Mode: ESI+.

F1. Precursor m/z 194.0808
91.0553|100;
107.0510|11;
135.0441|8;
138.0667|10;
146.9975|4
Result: Tentative composition C10H12NO3+. The call may need more than this one scan. Retention time: 2.1 min.

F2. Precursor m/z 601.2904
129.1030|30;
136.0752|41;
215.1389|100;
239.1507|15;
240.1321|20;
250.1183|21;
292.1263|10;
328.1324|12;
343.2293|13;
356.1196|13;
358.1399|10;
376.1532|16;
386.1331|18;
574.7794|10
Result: Small ions: 129.1030 C6H13N2O+. Retention time: 3.0 min.

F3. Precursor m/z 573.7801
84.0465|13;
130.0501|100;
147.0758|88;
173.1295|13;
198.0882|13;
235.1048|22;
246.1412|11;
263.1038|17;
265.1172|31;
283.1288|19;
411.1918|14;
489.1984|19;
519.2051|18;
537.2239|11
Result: Small ions: 147.0758 C5H11N2O3+, 130.0501 C5H8NO3+. Retention time: 3.3 min.

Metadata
Source given for the study: food metagenome
Instrument: maXis
Preparation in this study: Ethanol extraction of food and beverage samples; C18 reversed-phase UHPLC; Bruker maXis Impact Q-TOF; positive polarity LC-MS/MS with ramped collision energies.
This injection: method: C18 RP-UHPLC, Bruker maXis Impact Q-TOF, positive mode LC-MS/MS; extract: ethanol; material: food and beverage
Dataset: Global Foodomics dataset 3500
Tags: food
